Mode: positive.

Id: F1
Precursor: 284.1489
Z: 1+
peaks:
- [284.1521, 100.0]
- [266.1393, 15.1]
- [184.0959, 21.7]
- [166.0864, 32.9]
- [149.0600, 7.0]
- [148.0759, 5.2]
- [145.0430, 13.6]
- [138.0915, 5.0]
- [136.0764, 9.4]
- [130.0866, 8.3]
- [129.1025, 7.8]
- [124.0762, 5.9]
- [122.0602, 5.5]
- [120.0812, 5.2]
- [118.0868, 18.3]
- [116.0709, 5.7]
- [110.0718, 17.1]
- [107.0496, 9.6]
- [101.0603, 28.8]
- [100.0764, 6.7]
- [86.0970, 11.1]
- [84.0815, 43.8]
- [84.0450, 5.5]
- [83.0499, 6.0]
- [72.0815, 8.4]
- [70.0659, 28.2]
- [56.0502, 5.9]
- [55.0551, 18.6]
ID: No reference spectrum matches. Formula candidates: C14H22NO5+ 0.88. The first would be C14H21NO5 as [M+H]+. Under C14H22NO5+: peaks explained: 266.1393 C14H20NO4+, 166.0864 C9H12NO2+, 149.0600 C9H9O2+, 148.0759 C9H10NO+, 138.0915 C8H12NO+, 136.0764 C8H10NO+, 130.0866 C6H12NO2+, 124.0762 C7H10NO+, 122.0602 C7H8NO+, 120.0812 C8H10N+, 118.0868 C5H12NO2+, 116.0709 C5H10NO2+, 107.0496 C7H7O+, 101.0603 C5H9O2+, 100.0764 C5H10NO+, 86.0970 C5H12N+, 84.0815 C5H10N+, 84.0450 C4H6NO+, 83.0499 C5H7O+, 72.0815 C4H10N+, 70.0659 C4H8N+, 56.0502 C3H6N+, 55.0551 C4H7+. Neutral losses: H2O to 266.1393, C6H10O4 to 138.0915. tR 0.5 min.

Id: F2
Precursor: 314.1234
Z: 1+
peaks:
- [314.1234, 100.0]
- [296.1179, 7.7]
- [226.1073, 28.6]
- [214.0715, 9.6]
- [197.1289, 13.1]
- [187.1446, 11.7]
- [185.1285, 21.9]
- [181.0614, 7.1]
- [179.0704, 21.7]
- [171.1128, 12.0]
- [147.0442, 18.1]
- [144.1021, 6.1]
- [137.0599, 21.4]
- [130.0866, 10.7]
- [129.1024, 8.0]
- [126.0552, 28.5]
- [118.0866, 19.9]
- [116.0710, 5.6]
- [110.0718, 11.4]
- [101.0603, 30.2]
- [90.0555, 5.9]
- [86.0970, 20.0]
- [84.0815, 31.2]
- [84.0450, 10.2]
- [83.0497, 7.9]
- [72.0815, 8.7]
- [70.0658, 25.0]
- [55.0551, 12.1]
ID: Ion formula C14H20NO7+; adduct and structure open. This scan alone may not settle the call. Confidence 0.94. tR 0.5 min.
Peak formulas, by exact mass: 55.0551 C4H7+; 70.0658 C4H8N+; 72.0815 C4H10N+; 83.0497 C5H7O+; 84.0450 C4H6NO+; 84.0815 C5H10N+; 86.0970 C5H12N+; 90.0555 C3H8NO2+; 101.0603 C5H9O2+; 116.0710 C5H10NO2+; 118.0866 C5H12NO2+; 126.0552 C6H8NO2+; 130.0866 C6H12NO2+; 137.0599 C8H9O2+; 144.1021 C7H14NO2+; 147.0442 C9H7O2+; 179.0704 C10H11O3+; 214.0715 C9H12NO5+; 226.1073 C11H16NO4+; 314.1234 precursor

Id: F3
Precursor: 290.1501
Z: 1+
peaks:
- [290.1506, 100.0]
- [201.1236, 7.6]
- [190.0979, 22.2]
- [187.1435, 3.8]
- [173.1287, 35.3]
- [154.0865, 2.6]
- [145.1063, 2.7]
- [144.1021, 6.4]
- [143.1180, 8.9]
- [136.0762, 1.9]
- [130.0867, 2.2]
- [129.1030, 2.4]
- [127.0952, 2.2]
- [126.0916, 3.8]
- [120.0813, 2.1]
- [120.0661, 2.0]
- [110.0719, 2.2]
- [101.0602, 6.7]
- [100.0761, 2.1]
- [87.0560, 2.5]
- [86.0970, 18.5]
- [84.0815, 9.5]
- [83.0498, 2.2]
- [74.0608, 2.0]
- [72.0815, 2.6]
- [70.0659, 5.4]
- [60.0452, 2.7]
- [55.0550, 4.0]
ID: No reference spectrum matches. Formula candidates: C15H20N3O3+ 0.77. The first would be C15H19N3O3 as [M+H]+. Under C15H20N3O3+: fragment formulas: 201.1236 C9H17N2O3+, 190.0979 C10H12N3O+, 154.0865 C8H12NO2+, 144.1021 C7H14NO2+, 143.1180 C7H15N2O+, 136.0762 C8H10NO+, 130.0867 C6H12NO2+, 129.1030 C6H13N2O+, 126.0916 C7H12NO+, 120.0813 C8H10N+, 120.0661 C4H10NO3+, 110.0719 C5H8N3+, 101.0602 C5H9O2+, 100.0761 C5H10NO+, 87.0560 C3H7N2O+, 86.0970 C5H12N+, 84.0815 C5H10N+, 83.0498 C5H7O+, 74.0608 C3H8NO+, 72.0815 C4H10N+, 70.0659 C4H8N+, 60.0452 C2H6NO+, 55.0550 C4H7+. tR 0.5 min.

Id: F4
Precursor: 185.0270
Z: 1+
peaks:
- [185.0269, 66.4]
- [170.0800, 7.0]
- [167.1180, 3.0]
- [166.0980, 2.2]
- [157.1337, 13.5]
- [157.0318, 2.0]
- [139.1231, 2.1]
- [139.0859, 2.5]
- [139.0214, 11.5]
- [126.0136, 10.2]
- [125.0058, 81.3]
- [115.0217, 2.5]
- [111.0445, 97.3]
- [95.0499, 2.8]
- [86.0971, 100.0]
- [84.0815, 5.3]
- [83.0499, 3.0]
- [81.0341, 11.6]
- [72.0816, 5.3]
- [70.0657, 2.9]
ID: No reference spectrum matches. No confident formula. Neutral losses: CH2O2 to 139.0214, C2H4O2 to 125.0058. Small ions: 111.0445 C6H7O2+, 81.0341 C5H5O+. tR 0.5 min.

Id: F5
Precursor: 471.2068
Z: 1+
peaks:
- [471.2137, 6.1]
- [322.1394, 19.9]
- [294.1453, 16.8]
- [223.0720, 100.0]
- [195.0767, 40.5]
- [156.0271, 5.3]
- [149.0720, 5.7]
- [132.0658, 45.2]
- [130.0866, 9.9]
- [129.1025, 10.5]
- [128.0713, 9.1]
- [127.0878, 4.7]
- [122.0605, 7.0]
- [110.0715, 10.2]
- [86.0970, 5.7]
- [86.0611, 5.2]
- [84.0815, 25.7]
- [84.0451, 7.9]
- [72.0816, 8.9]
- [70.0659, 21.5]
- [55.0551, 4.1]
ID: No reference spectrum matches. No confident formula. Small ions: 132.0658 C5H10NO3+, 130.0866 C6H12NO2+, 129.1025 C6H13N2O+, 128.0713 C6H10NO2+, 122.0605 C7H8NO+, 110.0715 C5H8N3+, 86.0970 C5H12N+, 84.0815 C5H10N+, 84.0451 C4H6NO+, 70.0659 C4H8N+. tR 0.6 min.

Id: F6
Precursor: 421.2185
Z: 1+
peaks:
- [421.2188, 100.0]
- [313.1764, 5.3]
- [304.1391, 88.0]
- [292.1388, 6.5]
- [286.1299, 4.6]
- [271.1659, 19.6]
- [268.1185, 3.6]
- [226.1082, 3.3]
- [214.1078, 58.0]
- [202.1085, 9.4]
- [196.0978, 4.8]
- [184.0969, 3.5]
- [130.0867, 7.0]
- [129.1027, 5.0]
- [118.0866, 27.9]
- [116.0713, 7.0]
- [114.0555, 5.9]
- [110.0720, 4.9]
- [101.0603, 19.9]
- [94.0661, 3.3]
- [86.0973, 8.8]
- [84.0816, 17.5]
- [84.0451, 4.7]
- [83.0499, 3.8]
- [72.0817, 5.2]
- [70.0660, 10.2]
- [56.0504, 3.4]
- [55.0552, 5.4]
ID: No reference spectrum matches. Formula candidates: C18H33N2O9+ 0.51. Under C18H33N2O9+: fragment formulas: 313.1764 C15H25N2O5+, 304.1391 C13H22NO7+, 292.1388 C12H22NO7+, 286.1299 C13H20NO6+, 271.1659 C13H23N2O4+, 214.1078 C10H16NO4+, 202.1085 C9H16NO4+, 196.0978 C10H14NO3+, 130.0867 C6H12NO2+, 129.1027 C6H13N2O+, 118.0866 C5H12NO2+, 116.0713 C5H10NO2+, 114.0555 C5H8NO2+, 101.0603 C5H9O2+, 86.0973 C5H12N+, 84.0816 C5H10N+, 84.0451 C4H6NO+, 83.0499 C5H7O+, 72.0817 C4H10N+, 70.0660 C4H8N+, 55.0552 C4H7+. tR 0.6 min.

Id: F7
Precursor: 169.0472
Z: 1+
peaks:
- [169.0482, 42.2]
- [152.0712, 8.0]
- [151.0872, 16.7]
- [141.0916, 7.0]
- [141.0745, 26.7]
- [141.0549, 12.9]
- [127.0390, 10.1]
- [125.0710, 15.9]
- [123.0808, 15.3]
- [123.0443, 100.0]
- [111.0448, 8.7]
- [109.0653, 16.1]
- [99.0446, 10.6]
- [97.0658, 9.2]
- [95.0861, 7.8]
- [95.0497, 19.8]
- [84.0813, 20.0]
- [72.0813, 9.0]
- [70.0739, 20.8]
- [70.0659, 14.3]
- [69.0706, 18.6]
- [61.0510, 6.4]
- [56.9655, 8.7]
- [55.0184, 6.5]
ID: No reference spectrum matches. No confident formula. Small ions: 127.0390 C6H7O3+, 99.0446 C5H7O2+, 69.0706 C5H9+, 55.0184 C3H3O+. tR 0.7 min.

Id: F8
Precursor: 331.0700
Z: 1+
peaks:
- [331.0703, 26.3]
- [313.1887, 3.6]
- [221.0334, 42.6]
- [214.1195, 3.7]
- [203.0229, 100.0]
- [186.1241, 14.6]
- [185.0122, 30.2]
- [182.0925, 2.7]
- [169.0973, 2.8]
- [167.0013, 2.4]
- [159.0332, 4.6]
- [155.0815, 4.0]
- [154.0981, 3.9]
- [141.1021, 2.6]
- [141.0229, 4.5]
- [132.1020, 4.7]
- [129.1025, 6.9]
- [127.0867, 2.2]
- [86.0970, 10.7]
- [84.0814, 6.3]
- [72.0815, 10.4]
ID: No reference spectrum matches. No confident formula. Neutral losses: C6H10O4 to 185.0122. Small ions: 129.1025 C6H13N2O+, 86.0970 C5H12N+, 84.0814 C5H10N+, 72.0815 C4H10N+. tR 0.7 min.

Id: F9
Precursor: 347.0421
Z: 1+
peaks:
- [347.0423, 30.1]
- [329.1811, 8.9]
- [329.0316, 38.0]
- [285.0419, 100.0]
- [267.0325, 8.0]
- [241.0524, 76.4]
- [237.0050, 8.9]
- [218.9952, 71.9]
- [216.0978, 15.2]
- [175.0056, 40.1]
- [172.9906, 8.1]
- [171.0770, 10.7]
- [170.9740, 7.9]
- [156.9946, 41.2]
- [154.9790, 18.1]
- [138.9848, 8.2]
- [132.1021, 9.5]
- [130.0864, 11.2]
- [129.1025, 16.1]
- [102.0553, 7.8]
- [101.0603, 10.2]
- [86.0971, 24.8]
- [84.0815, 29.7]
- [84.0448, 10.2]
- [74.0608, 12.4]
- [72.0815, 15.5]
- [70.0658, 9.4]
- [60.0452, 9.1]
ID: Probably not a sample metabolite as such: iron adduct ion, FeC12H19O8+. Confidence 0.60. tR 0.7 min.

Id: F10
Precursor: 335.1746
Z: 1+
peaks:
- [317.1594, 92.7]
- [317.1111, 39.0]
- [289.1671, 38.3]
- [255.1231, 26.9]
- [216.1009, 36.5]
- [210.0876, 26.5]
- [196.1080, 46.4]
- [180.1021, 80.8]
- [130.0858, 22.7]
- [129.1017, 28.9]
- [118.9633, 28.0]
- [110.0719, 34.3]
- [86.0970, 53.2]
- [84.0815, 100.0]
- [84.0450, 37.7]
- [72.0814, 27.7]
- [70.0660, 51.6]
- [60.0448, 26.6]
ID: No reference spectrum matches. No confident formula. Small ions: 110.0719 C5H8N3+, 86.0970 C5H12N+, 84.0815 C5H10N+, 84.0450 C4H6NO+, 72.0814 C4H10N+, 60.0448 C2H6NO+. tR 0.8 min.

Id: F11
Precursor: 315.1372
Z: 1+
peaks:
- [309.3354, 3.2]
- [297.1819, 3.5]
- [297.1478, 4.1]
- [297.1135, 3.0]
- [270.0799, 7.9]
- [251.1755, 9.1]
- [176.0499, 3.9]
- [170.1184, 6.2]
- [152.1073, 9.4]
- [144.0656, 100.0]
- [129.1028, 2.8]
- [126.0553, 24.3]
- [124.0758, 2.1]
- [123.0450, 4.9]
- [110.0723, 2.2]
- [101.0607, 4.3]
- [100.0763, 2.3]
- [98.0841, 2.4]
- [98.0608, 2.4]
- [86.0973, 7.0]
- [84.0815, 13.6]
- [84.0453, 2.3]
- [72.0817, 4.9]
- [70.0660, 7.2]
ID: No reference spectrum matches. Formula candidates: C14H23N2O4S+ 0.51. The first would be C14H22N2O4S as [M+H]+. Under C14H23N2O4S+: fragments: 270.0799 C12H16NO4S+, 251.1755 C14H23N2O2+, 170.1184 C9H16NO2+, 152.1073 C9H14NO+, 144.0656 C6H10NO3+, 126.0553 C6H8NO2+, 123.0450 C7H7O2+, 101.0607 C5H9O2+, 86.0973 C5H12N+, 84.0815 C5H10N+, 72.0817 C4H10N+, 70.0660 C4H8N+. tR 0.8 min.

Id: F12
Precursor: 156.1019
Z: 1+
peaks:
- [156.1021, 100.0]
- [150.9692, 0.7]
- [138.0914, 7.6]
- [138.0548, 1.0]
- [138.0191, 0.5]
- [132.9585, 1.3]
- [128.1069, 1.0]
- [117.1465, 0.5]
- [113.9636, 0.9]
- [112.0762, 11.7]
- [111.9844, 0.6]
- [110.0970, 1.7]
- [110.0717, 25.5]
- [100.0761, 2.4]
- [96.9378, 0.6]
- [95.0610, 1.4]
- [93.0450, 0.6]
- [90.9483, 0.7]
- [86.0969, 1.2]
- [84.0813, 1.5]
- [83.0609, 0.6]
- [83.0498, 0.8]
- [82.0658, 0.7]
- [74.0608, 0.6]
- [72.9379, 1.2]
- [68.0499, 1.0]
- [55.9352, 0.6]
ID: Ion formula C8H14NO2+; adduct and structure open. tR 0.9 min.

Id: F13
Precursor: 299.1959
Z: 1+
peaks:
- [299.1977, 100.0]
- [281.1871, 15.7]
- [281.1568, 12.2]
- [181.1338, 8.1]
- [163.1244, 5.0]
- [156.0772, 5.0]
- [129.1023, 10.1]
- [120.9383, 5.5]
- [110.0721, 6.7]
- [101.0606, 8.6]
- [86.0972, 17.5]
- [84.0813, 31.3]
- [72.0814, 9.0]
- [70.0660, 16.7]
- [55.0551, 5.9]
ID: Ion formula probably C15H27N2O4+. Confidence 0.68. tR 0.9 min.
Peak formulas, by exact mass: 55.0551 C4H7+; 70.0660 C4H8N+; 72.0814 C4H10N+; 84.0813 C5H10N+; 86.0972 C5H12N+; 101.0606 C5H9O2+; 129.1023 C6H13N2O+; 181.1338 C10H17N2O+; 281.1871 C15H25N2O3+; 299.1977 precursor

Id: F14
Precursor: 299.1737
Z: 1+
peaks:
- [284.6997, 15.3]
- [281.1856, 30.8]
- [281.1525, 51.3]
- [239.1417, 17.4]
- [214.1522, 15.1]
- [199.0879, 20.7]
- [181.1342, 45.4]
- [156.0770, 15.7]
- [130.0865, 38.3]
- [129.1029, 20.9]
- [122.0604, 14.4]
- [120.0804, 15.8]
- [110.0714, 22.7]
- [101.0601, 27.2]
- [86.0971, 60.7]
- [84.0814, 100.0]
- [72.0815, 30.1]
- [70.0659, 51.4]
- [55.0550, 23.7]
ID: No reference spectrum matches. No confident formula. Small ions: 130.0865 C6H12NO2+, 129.1029 C6H13N2O+, 122.0604 C7H8NO+, 110.0714 C5H8N3+, 101.0601 C5H9O2+, 86.0971 C5H12N+, 84.0814 C5H10N+, 72.0815 C4H10N+. tR 1.0 min.

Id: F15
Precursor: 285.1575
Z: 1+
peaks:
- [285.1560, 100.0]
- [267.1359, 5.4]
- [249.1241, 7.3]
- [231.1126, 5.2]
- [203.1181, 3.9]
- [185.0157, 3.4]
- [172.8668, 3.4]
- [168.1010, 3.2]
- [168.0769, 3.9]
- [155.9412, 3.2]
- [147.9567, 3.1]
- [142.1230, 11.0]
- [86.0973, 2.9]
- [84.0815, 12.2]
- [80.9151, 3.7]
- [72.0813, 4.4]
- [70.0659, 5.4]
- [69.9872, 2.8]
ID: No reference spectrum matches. No confident formula. Small ions: 168.0769 C7H10N3O2+, 142.1230 C8H16NO+, 84.0815 C5H10N+, 72.0813 C4H10N+, 70.0659 C4H8N+. tR 1.3 min.

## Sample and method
Organism: Homo sapiens
Acquired on: Q Exactive
Clinical group: rheumatoid arthritis
Material: feces
Method: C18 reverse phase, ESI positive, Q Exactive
Extract: methanol-water (1:1)
Treatment: anti-inflammatory diet
Time: visit T2
Study: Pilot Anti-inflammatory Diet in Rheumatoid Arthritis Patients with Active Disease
